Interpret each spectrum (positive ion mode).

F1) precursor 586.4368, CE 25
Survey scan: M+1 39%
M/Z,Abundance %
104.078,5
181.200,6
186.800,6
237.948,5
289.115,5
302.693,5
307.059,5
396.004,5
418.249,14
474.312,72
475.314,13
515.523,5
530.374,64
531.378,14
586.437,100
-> Likely formula C36H60NO3P ([M+H]+, ion C36H61NO3P+). A better scan would help confirm this. Confidence 0.77. RT = 18.0 min.
Candidates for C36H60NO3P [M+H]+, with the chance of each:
- CCCCN(CCCC)P(=O)(Oc1ccc(C(C)(C)C)cc1C(C)(C)C)Oc1ccc(C(C)(C)C)cc1C(C)(C)C (in silico): 9%
- CC(C)(C)c1cc(C(C)(C)C)c(OP(N)(=O)Oc2c(C(C)(C)C)cc(C(C)(C)C)cc2C(C)(C)C)c(C(C)(C)C)c1 (in silico): 3%
- not listed: 88%
Peaks:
- 586.437: C36H61NO3P+ precursor
- 530.374: C32H53NO3P+ (loss of C4H8)
- 474.312: C28H45NO3P+ (loss of C8H16)
- 418.249: C24H37NO3P+ (loss of C12H24)

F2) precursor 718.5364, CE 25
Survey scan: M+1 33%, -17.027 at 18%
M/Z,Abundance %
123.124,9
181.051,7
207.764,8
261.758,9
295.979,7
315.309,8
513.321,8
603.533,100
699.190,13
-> Tentative composition C39H77NO8P+. Confidence 0.80. RT = 19.1 min

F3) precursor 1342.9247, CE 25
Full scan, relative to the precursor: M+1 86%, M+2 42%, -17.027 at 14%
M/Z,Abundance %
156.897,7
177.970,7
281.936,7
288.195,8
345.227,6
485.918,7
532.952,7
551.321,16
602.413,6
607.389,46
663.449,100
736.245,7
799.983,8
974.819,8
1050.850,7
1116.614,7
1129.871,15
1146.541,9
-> Tentative composition C84H130NO8P2+. Another ion of the same compound would help confirm this. Much of the strong signal is not assigned to this ion. RT = 19.8 min

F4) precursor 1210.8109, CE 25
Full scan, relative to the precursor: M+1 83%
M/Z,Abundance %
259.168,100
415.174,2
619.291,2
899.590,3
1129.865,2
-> Likely formula C61H109N11O12 ([M+Na]+, ion C61H109N11NaO12+). A better scan would help confirm this. Confidence 0.74. RT = 17.3 min.
Candidates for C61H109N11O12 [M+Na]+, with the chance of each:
- Cyclosporin B, CC=CCC(C)C(O)C1C(=O)NC(C)C(=O)N(C)CC(=O)N(C)C(CC(C)C)C(=O)NC(C(C)C)C(=O)N(C)C(CC(C)C)C(=O)NC(C)C(=O)NC(C)C(=O)N(C)C(CC(C)C)C(=O)N(C)C(CC(C)C)C(=O)N(C)C(C(C)C)C(=O)N1C: 8%
- Cyclosporin E, CC=CCC(C)C(O)C1C(=O)NC(CC)C(=O)N(C)CC(=O)N(C)C(CC(C)C)C(=O)NC(C(C)C)C(=O)N(C)C(CC(C)C)C(=O)NC(C)C(=O)NC(C)C(=O)N(C)C(CC(C)C)C(=O)N(C)C(CC(C)C)C(=O)NC(C(C)C)C(=O)N1C: 6%
- CC=CCC(C)C(O)C1C(=O)NC(CC)C(=O)N(C)CC(=O)N(C)C(C(C)C)C(=O)NC(C(C)C)C(=O)N(C)C(CC(C)C)C(=O)NC(C)C(=O)NC(C)C(=O)N(C)C(CC(C)C)C(=O)N(C)C(CC(C)C)C(=O)N(C)C(C(C)C)C(=O)N1C: 4%
- cyclosporin A metabolite M21, CC=CCC(C)C(O)C1C(=O)NC(CC)C(=O)N(C)CC(=O)NC(CC(C)C)C(=O)NC(C(C)C)C(=O)N(C)C(CC(C)C)C(=O)NC(C)C(=O)NC(C)C(=O)N(C)C(CC(C)C)C(=O)N(C)C(CC(C)C)C(=O)N(C)C(C(C)C)C(=O)N1C: 4%
- CC=CC(C)C(O)C1C(=O)NC(CC)C(=O)N(C)CC(=O)N(C)C(CC(C)C)C(=O)NC(C(C)C)C(=O)N(C)C(CC(C)C)C(=O)NC(C)C(=O)NC(C)C(=O)N(C)C(CC(C)C)C(=O)N(C)C(CC(C)C)C(=O)N(C)C(C(C)C)C(=O)N1C: 3%
- not listed: 75%
Peaks:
- 259.168: C17H23O2+

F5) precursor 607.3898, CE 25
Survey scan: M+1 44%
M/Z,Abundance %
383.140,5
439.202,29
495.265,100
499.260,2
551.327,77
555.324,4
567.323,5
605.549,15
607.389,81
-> Likely formula C38H55O4P ([M+H]+, ion C38H56O4P+). Confidence 0.86. RT = 19.8 min.
Candidates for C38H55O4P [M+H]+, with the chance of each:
- CC(C)(C)c1ccc(OP(=O)(Oc2ccc(C(C)(C)C)cc2C(C)(C)C)Oc2ccc(C(C)(C)C)cc2C(C)(C)C)cc1 (in silico): 16%
- (2-tert-butylphenyl) bis(2,4-ditert-butylphenyl) phosphate, CC(C)(C)c1ccc(OP(=O)(Oc2ccccc2C(C)(C)C)Oc2ccc(C(C)(C)C)cc2C(C)(C)C)c(C(C)(C)C)c1: 4%
- not listed: 80%
Peaks:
- 607.389: C38H56O4P+ precursor
- 551.327: C34H48O4P+ (loss of C4H8)
- 495.265: C30H40O4P+ (loss of C8H16)
- 439.202: C26H32O4P+ (loss of C12H24)
- 383.140: C22H24O4P+

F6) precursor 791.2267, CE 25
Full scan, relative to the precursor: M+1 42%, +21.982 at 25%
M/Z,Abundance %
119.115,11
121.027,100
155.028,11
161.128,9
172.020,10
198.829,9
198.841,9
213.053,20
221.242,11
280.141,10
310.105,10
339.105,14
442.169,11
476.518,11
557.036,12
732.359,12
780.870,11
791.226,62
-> Formula: undetermined. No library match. RT = 19.4 min

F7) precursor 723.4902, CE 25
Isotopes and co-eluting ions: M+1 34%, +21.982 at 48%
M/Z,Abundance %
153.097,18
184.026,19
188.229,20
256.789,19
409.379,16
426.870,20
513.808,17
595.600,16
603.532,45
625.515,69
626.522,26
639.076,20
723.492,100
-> Tentative composition C39H73NaO8P+. A better scan would help confirm this. RT = 19.3 min

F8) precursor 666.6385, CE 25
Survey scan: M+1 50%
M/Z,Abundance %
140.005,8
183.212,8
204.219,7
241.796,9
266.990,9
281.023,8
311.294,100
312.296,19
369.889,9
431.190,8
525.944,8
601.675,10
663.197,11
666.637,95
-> Tentative composition C42H84NO4+. Confidence 0.79. RT = 18.2 min.
Candidates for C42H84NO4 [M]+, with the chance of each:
- dimethylbis[2-(octadecanoyloxy)ethyl]azanium, CCCCCCCCCCCCCCCCCC(=O)OCC[N+](C)(C)CCOC(=O)CCCCCCCCCCCCCCCCC: 24%
- not listed: 76%
Peaks:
- 666.637: C42H84NO4+ precursor
- 311.294: C20H39O2+

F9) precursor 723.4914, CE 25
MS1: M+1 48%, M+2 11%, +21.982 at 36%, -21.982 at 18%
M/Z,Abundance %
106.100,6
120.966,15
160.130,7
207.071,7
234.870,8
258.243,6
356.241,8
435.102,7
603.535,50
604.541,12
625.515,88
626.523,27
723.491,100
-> A weak lead: PA 36:2, C39H73O8P, [M+Na]+. Another ion of the same compound would help confirm this. Confidence 0.52. RT = 18.9 min.
Peaks:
- 723.491: C39H73NaO8P+ precursor
- 626.523: C39H71NaO4+•
- 625.515: C39H70NaO4+ (loss of H3PO4)

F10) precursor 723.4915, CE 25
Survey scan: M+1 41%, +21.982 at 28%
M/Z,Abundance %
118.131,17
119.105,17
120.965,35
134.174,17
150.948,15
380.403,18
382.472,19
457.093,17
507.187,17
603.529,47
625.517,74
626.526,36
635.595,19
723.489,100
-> Tentative composition C39H73NaO8P+. RT = 19.3 min

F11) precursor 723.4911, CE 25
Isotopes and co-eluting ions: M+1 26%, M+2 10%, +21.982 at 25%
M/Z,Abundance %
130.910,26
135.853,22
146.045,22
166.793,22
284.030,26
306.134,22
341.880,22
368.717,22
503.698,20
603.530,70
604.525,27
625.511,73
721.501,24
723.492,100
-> Tentative composition C39H73NaO8P+. A better scan would help confirm this. RT = 19.4 min

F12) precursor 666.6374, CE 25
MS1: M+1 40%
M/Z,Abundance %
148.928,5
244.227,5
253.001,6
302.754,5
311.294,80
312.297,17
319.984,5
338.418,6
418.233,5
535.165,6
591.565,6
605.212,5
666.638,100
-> Tentative composition C42H84NO4+. RT = 18.2 min

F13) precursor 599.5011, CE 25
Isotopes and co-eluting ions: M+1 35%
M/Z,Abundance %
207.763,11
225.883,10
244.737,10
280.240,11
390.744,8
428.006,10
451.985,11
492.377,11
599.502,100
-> Likely inorganic or metal-containing ion. Confidence 0.65. RT = 17.2 min

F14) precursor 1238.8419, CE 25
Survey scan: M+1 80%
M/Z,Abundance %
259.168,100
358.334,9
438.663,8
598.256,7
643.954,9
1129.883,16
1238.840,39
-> Likely formula C63H113N11O12 ([M+Na]+, ion C63H113N11NaO12+). A better scan would help confirm this. Confidence 0.87. RT = 17.4 min.
Candidates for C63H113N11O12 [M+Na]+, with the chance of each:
- Alisporivir, CC=CCC(C)C(O)C1C(=O)NC(CC)C(=O)N(C)C(C)C(=O)N(CC)C(C(C)C)C(=O)NC(C(C)C)C(=O)N(C)C(CC(C)C)C(=O)NC(C)C(=O)NC(C)C(=O)N(C)C(CC(C)C)C(=O)N(C)C(CC(C)C)C(=O)N(C)C(C(C)C)C(=O)N1C: 30%
- CC=CCC(C)C(O)C1C(=O)NC(CC)C(=O)N(C)C(C)C(=O)N(C)C(CC(C)C)C(=O)NC(C(C)C)C(=O)N(C)C(CC(C)C)C(=O)NC(C)C(=O)NC(C)C(=O)N(C)C(CC(C)C)C(=O)N(C)C(CC(C)C)C(=O)N(C)C(C(C)C)C(=O)N1C: 8%
- CC=CCC(C)C(O)C1C(=O)NC(CC)C(=O)N(C)CC(=O)N(C)C(CC(C)C)C(=O)NC(C(C)C)C(=O)N(C)C(CC(C)C)C(=O)NC(C)C(=O)N(C)C(C)C(=O)N(C)C(CC(C)C)C(=O)N(C)C(CC(C)C)C(=O)N(C)C(C(C)C)C(=O)N1C: 6%
- Cyclosporin D, CC=CCC(C)C(O)C1C(=O)NC(C(C)C)C(=O)N(C)CC(=O)N(C)C(CC(C)C)C(=O)NC(C(C)C)C(=O)N(C)C(CC(C)C)C(=O)NC(C)C(=O)NC(C)C(=O)N(C)C(CC(C)C)C(=O)N(C)C(CC(C)C)C(=O)N(C)C(C(C)C)C(=O)N1C: 4%
- CC=CCC(C)C(O)C1C(=O)NC(CC)C(=O)N(C)CC(=O)N(C)C(CC(C)C)C(=O)NC(C(C)C)C(=O)N(C)C(CC(C)C)C(=O)N(C)C(C)C(=O)NC(C)C(=O)N(C)C(CC(C)C)C(=O)N(C)C(CC(C)C)C(=O)N(C)C(C(C)C)C(=O)N1C: 3%
- not listed: 49%
Peaks:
- 1238.840: C63H113N11NaO12+ precursor
- 259.168: C17H23O2+

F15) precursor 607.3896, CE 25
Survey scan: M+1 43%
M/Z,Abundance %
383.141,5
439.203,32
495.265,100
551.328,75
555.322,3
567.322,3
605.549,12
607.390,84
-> Likely formula C38H55O4P ([M+H]+, ion C38H56O4P+). RT = 19.8 min

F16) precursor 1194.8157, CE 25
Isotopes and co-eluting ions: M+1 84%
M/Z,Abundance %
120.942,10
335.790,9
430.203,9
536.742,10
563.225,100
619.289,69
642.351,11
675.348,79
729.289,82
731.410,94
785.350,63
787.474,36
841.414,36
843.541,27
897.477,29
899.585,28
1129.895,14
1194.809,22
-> Tentative composition C73H112NO12+. RT = 19.0 min

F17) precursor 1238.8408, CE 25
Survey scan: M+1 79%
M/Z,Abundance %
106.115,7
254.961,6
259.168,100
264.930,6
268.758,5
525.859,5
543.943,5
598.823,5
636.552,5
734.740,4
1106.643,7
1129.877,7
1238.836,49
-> Likely formula C63H113N11O12 ([M+Na]+, ion C63H113N11NaO12+). A better scan would help confirm this. Confidence 0.87. RT = 17.3 min.
Candidates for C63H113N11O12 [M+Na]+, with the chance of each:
- Alisporivir, CC=CCC(C)C(O)C1C(=O)NC(CC)C(=O)N(C)C(C)C(=O)N(CC)C(C(C)C)C(=O)NC(C(C)C)C(=O)N(C)C(CC(C)C)C(=O)NC(C)C(=O)NC(C)C(=O)N(C)C(CC(C)C)C(=O)N(C)C(CC(C)C)C(=O)N(C)C(C(C)C)C(=O)N1C: 30%
- CC=CCC(C)C(O)C1C(=O)NC(CC)C(=O)N(C)C(C)C(=O)N(C)C(CC(C)C)C(=O)NC(C(C)C)C(=O)N(C)C(CC(C)C)C(=O)NC(C)C(=O)NC(C)C(=O)N(C)C(CC(C)C)C(=O)N(C)C(CC(C)C)C(=O)N(C)C(C(C)C)C(=O)N1C: 8%
- CC=CCC(C)C(O)C1C(=O)NC(CC)C(=O)N(C)CC(=O)N(C)C(CC(C)C)C(=O)NC(C(C)C)C(=O)N(C)C(CC(C)C)C(=O)NC(C)C(=O)N(C)C(C)C(=O)N(C)C(CC(C)C)C(=O)N(C)C(CC(C)C)C(=O)N(C)C(C(C)C)C(=O)N1C: 6%
- Cyclosporin D, CC=CCC(C)C(O)C1C(=O)NC(C(C)C)C(=O)N(C)CC(=O)N(C)C(CC(C)C)C(=O)NC(C(C)C)C(=O)N(C)C(CC(C)C)C(=O)NC(C)C(=O)NC(C)C(=O)N(C)C(CC(C)C)C(=O)N(C)C(CC(C)C)C(=O)N(C)C(C(C)C)C(=O)N1C: 4%
- CC=CCC(C)C(O)C1C(=O)NC(CC)C(=O)N(C)CC(=O)N(C)C(CC(C)C)C(=O)NC(C(C)C)C(=O)N(C)C(CC(C)C)C(=O)N(C)C(C)C(=O)NC(C)C(=O)N(C)C(CC(C)C)C(=O)N(C)C(CC(C)C)C(=O)N(C)C(C(C)C)C(=O)N1C: 3%
- not listed: 49%
Peaks:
- 1238.836: C63H113N11NaO12+ precursor
- 734.740: C41H93N9Na+
- 259.168: C17H23O2+
- 254.961: C5H3O12+

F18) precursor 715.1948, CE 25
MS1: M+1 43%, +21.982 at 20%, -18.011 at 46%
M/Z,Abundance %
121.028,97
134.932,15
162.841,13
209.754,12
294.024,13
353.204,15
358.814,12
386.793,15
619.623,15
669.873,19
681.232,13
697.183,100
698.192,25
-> Neutral losses: H2O to 697.183. Tentative formulas, best first: C33H35N2O16+ 0.15. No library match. RT = 19.5 min

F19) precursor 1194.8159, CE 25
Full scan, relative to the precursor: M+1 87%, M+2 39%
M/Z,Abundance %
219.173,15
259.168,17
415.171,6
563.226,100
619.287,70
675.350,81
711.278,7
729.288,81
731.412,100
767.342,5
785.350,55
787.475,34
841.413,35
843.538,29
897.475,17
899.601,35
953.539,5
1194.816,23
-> Tentative composition C73H112NO12+. Confidence 0.35. RT = 18.6 min.
Peaks:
- 1194.816: C73H112NO12+ precursor
- 953.539: C57H77O12+
- 897.475: C53H69O12+
- 843.538: C52H75O9+
- 841.413: C49H61O12+
- 787.475: C48H67O9+
- 785.350: C45H53O12+
- 731.412: C44H59O9+
- 729.288: C41H45O12+
- 675.350: C40H51O9+
- 259.168: C17H23O2+
- 219.173: C15H23O+

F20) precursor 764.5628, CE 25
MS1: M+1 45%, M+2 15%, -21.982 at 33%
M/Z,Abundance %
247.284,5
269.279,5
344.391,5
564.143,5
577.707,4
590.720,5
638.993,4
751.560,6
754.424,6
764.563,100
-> Tentative composition C42H79NNaO9+. Another ion of the same compound would help confirm this. RT = 17.9 min

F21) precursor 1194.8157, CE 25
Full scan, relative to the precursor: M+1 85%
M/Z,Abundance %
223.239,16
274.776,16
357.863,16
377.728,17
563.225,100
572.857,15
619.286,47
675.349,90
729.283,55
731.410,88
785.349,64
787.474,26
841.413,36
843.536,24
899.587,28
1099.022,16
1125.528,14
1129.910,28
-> Tentative composition C73H112NO12+. RT = 19.0 min

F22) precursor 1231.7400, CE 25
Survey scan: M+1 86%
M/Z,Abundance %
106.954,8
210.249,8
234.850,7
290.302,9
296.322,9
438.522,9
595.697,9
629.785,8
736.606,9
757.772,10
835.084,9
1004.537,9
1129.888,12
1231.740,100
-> Tentative composition C61H105KN10NaO12+. Another ion of the same compound would help confirm this. RT = 17.4 min

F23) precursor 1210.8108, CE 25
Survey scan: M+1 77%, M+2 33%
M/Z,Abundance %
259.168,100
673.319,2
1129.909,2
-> Likely formula C61H109N11O12 ([M+Na]+, ion C61H109N11NaO12+). A better scan would help confirm this. Confidence 0.74. RT = 17.2 min.
Candidates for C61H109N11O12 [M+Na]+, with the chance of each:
- Cyclosporin B, CC=CCC(C)C(O)C1C(=O)NC(C)C(=O)N(C)CC(=O)N(C)C(CC(C)C)C(=O)NC(C(C)C)C(=O)N(C)C(CC(C)C)C(=O)NC(C)C(=O)NC(C)C(=O)N(C)C(CC(C)C)C(=O)N(C)C(CC(C)C)C(=O)N(C)C(C(C)C)C(=O)N1C: 8%
- Cyclosporin E, CC=CCC(C)C(O)C1C(=O)NC(CC)C(=O)N(C)CC(=O)N(C)C(CC(C)C)C(=O)NC(C(C)C)C(=O)N(C)C(CC(C)C)C(=O)NC(C)C(=O)NC(C)C(=O)N(C)C(CC(C)C)C(=O)N(C)C(CC(C)C)C(=O)NC(C(C)C)C(=O)N1C: 6%
- CC=CCC(C)C(O)C1C(=O)NC(CC)C(=O)N(C)CC(=O)N(C)C(C(C)C)C(=O)NC(C(C)C)C(=O)N(C)C(CC(C)C)C(=O)NC(C)C(=O)NC(C)C(=O)N(C)C(CC(C)C)C(=O)N(C)C(CC(C)C)C(=O)N(C)C(C(C)C)C(=O)N1C: 4%
- cyclosporin A metabolite M21, CC=CCC(C)C(O)C1C(=O)NC(CC)C(=O)N(C)CC(=O)NC(CC(C)C)C(=O)NC(C(C)C)C(=O)N(C)C(CC(C)C)C(=O)NC(C)C(=O)NC(C)C(=O)N(C)C(CC(C)C)C(=O)N(C)C(CC(C)C)C(=O)N(C)C(C(C)C)C(=O)N1C: 4%
- CC=CC(C)C(O)C1C(=O)NC(CC)C(=O)N(C)CC(=O)N(C)C(CC(C)C)C(=O)NC(C(C)C)C(=O)N(C)C(CC(C)C)C(=O)NC(C)C(=O)NC(C)C(=O)N(C)C(CC(C)C)C(=O)N(C)C(CC(C)C)C(=O)N(C)C(C(C)C)C(=O)N1C: 3%
- not listed: 75%
Peaks:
- 259.168: C17H23O2+

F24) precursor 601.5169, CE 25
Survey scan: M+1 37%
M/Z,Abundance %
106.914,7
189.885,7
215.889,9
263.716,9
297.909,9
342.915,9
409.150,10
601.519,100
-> Likely inorganic or metal-containing ion. Confidence 0.65. RT = 18.4 min

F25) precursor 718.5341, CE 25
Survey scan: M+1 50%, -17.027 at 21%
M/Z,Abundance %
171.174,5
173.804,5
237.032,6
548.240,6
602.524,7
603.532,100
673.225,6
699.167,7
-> Tentative composition C39H77NO8P+. A better scan would help confirm this. Confidence 0.72. RT = 18.9 min.
Peaks:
- 602.524: C35H73NO4P+ (loss of C4H4O4)
- 171.174: C11H23O+

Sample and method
Organism or sample type: Hevea confusa
Instrument: Thermo LTQ XL
Study design: Latex lipidomes of six Hevea species and varieties were compared to find lipid differences that may underlie latex properties. H. brasiliensis was compared with related Hevea species, using three biological replicates per sample.
Material: latex
Method: positive mode, reversed phase C18
Run details: sample source: Latex; chromatography: Reversed phase; CERI L-column3 C18 Metal-Free column (100 x 2mm, 2µm); species: H. confusa
Data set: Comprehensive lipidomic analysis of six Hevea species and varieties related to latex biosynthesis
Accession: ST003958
